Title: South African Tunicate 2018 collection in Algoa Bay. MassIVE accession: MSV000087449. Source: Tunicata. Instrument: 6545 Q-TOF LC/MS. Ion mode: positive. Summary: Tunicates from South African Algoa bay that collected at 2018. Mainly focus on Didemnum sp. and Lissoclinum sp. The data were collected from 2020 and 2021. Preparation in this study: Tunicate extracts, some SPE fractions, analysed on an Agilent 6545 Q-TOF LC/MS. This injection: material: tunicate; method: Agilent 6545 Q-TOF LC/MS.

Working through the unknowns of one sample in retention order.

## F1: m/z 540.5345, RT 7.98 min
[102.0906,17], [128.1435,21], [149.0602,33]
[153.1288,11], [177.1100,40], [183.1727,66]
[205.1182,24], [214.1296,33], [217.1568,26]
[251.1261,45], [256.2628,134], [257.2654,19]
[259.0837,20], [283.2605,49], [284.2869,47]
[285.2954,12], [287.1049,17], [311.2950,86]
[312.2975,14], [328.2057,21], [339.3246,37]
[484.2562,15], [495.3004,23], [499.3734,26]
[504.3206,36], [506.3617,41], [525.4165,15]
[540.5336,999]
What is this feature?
The ion is C34H70NO3+.

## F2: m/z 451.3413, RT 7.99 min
[69.0696,77] <C5H9+>, [77.0371,59], [79.0516,61]
[81.0692,107] <C6H9+>, [85.0641,62] <C5H9O+>, [93.0695,227] <C7H9+>
[95.0487,999] <C6H7O+>, [95.0850,179] <C7H11+>, [96.0522,63]
[97.0283,47] <C5H5O2+>, [97.0635,82], [99.0436,61] <C5H7O2+>
[109.0637,59], [109.1000,232], [119.0840,118]
[120.0880,44], [121.0633,103], [121.1003,61] <C9H13+>
[133.1010,940] <C10H13+>, [134.1051,76], [137.0980,49]
[139.0749,72] <C8H11O2+>, [141.0539,904] <C7H9O3+>, [143.0836,44]
[152.1125,68], [179.1062,96] <C11H15O2+>, [189.1239,73]
[207.0993,49]
Annotation?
Ion formula probably C27H47O5+. Estimated probability 0.84.

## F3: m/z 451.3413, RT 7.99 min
[53.0379,35], [57.0698,57] <C4H9+>, [59.0499,55] <C3H7O+>
[67.0542,137] <C5H7+>, [69.0711,52], [77.0376,49] <C6H5+>
[81.0319,84], [81.0694,45] <C6H9+>, [93.0690,98] <C7H9+>
[95.0483,999] <C6H7O+>, [95.0849,125] <C7H11+>, [97.0636,91]
[100.0459,36], [105.0693,77] <C8H9+>, [109.0658,32]
[109.1004,204] <C8H13+>, [117.0690,37], [119.0707,45] <C5H11O3+>
[119.0871,90], [121.0997,35], [122.0686,35]
[126.9463,35], [128.0610,31], [129.0889,53]
[133.1010,661] <C10H13+>, [141.0518,37], [146.0719,58]
[228.7959,31]
Identity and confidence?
Ion formula probably C27H47O5+. Estimated probability 0.84.

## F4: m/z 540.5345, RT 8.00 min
[57.0702,44] <C4H9+>, [89.0606,41], [126.1000,29]
[128.1254,14], [133.0847,28], [135.1162,35] <C10H15+>
[155.0971,23], [214.1670,25], [229.1593,7]
[240.2294,43], [247.1307,7], [256.2633,58] <C16H34NO+>
[274.2695,11], [283.2619,55] <C18H35O2+>, [284.2646,80]
[284.2948,78] <C18H38NO+>, [285.2651,16], [286.2514,14]
[295.1264,16], [311.2935,100] <C20H39O2+>, [313.1910,17]
[339.2919,28], [404.9703,7], [410.3484,22]
[425.3039,26], [494.4960,8], [524.0497,8]
[540.5352,999] <precursor>
What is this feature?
Ion formula probably C34H70NO3+. Estimated probability 0.84.
Structure candidates for C34H69NO3 [M+H]+, most likely first: N-[(2S,3S,5S)-3,5-dihydroxyoctadecan-2-yl]hexadecanamide, CCCCCCCCCCCCCCCC(=O)NC(C)C(O)CC(O)CCCCCCCCCCCCC 0.07 | not listed 0.93

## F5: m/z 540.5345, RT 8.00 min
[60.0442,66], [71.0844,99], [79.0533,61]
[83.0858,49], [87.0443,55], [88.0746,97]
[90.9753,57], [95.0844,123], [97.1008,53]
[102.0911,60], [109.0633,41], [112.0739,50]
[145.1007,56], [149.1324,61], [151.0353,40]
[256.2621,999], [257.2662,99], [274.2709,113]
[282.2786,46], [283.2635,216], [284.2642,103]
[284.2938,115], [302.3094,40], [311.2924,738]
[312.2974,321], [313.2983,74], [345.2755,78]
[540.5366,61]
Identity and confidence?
The ion is C34H70NO3+.

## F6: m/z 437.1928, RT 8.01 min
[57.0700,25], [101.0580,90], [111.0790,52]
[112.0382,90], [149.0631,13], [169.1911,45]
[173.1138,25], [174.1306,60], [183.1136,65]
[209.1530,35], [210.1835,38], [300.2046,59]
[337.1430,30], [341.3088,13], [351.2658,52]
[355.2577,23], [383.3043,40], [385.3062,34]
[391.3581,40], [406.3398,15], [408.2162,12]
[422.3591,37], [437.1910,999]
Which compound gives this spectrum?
Ion formula probably C24H30NaO6+. A better scan would help confirm this.

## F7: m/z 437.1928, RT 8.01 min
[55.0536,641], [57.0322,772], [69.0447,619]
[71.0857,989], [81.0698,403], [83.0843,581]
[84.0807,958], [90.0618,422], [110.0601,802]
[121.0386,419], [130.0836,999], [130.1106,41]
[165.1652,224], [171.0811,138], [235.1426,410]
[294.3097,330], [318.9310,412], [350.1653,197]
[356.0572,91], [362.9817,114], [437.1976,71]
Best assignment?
Low-mass fragments fit 110.0601 C6H8NO+, 84.0807 C5H10N+, 81.0698 C6H9+, 71.0857 C5H11+, 69.0447 C3H5N2+, 55.0536 C4H7+. Often a marker: 84.0807 (lysine or pipecolate immonium); isomers are possible.

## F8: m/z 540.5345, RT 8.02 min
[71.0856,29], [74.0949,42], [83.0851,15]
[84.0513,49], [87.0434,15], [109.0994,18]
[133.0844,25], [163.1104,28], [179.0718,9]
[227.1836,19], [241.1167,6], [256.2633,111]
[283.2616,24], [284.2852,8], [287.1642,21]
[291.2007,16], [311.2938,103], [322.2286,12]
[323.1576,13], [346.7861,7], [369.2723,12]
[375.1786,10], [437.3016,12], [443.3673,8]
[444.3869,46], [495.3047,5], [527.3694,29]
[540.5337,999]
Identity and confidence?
The ion is C34H70NO3+.

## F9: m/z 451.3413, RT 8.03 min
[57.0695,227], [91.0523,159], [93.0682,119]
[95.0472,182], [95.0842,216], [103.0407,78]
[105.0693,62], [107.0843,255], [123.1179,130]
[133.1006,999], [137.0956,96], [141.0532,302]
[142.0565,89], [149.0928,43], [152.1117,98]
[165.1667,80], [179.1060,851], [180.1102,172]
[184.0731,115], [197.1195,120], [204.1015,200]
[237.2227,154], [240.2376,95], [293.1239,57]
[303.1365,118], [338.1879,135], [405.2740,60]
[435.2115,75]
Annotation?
Ion formula probably C27H47O5+.

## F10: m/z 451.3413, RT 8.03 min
[57.0691,430] <C4H9+>, [81.0348,418], [81.0692,757] <C6H9+>
[95.0482,999] <C6H7O+>, [103.0550,156] <C8H7+>, [111.0813,555] <C7H11O+>
[121.0653,99] <C8H9O+>, [133.0996,468], [133.1278,41]
[243.1187,104], [254.0970,399], [262.0014,39]
What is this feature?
Ion formula probably C27H47O5+. A better scan would help confirm this. Estimated probability 0.82.

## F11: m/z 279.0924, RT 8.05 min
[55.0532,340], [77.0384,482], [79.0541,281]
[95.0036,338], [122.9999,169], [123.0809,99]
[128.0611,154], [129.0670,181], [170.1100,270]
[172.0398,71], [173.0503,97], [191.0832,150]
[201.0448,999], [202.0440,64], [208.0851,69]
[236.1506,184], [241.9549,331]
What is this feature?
The ion is C18H16OP+.

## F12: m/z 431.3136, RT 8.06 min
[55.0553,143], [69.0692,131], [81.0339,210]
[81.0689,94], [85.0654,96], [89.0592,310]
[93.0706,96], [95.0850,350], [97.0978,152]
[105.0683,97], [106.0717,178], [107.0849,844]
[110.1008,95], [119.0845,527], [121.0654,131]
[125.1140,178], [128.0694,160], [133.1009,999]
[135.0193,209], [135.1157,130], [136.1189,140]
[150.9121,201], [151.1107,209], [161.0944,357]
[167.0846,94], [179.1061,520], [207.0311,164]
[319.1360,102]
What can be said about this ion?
Low-mass fragments fit 133.1009 C10H13+, 121.0654 C8H9O+, 107.0849 C8H11+, 95.0850 C7H11+, 93.0706 C7H9+, 89.0592 C4H9O2+, 85.0654 C5H9O+, 81.0689 C6H9+, 81.0339 C5H5O+, 69.0692 C5H9+. Often a marker: 89.0592 (polyethylene glycol unit); isomers are possible.

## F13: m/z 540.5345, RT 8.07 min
[57.0324,103], [57.0698,798] <C4H9+>, [59.0495,136] <C3H7O+>
[67.0537,64] <C5H7+>, [69.0685,70], [70.0656,199] <C4H8N+>
[71.0845,174] <C5H11+>, [88.0753,283] <C4H10NO+>, [89.0605,60]
[94.0734,135], [99.1147,85], [102.0915,140] <C5H12NO+>
[139.1489,79] <C10H19+>, [147.1147,104], [168.0724,113]
[173.1305,56], [181.1604,137], [186.1024,56]
[247.1323,96], [256.2628,999] <C16H34NO+>, [257.2651,164]
[283.2658,264], [284.2648,135], [284.2949,191] <C18H38NO+>
[285.2942,87], [311.2935,503] <C20H39O2+>, [312.2977,116]
[540.5390,63] <precursor>
Which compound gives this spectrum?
Ion formula probably C34H70NO3+. A better scan would help confirm this. Estimated probability 0.89.

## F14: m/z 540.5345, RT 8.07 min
[57.0696,999] <C4H9+>, [69.0683,124], [70.0654,423] <C4H8N+>
[71.0847,158] <C5H11+>, [73.0280,82] <C3H5O2+>, [79.0537,136] <C6H7+>
[82.0711,89], [83.0843,154], [85.0288,74] <C4H5O2+>
[88.0754,362] <C4H10NO+>, [89.0599,143], [92.0562,110]
[95.0874,86], [102.0909,376] <C5H12NO+>, [103.0410,44]
[107.0857,106] <C8H11+>, [123.1159,66] <C9H15+>, [126.0755,49]
[128.1054,66], [189.1604,48], [198.0873,102]
[201.1260,49], [254.1570,100], [257.2663,98]
[282.1099,49], [311.2931,39], [312.1688,39]
[496.4761,61]
Which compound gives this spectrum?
The ion is C34H70NO3+. A better scan would help confirm this. Estimated probability 0.92.

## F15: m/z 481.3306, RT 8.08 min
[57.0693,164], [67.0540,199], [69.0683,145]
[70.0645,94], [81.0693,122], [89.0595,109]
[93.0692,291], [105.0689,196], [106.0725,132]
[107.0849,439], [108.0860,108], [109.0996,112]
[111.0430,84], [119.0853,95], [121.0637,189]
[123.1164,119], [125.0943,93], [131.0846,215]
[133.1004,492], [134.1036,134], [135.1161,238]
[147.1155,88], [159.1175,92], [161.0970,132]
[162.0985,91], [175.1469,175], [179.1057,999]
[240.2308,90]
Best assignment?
Low-mass fragments fit 159.1175 C12H15+, 135.1161 C10H15+, 133.1004 C10H13+, 131.0846 C10H11+, 123.1164 C9H15+, 119.0853 C9H11+, 107.0849 C8H11+, 105.0689 C8H9+, 93.0692 C7H9+, 89.0595 C4H9O2+, 81.0693 C6H9+, 70.0645 C4H8N+, 67.0540 C5H7+, 57.0693 C4H9+.
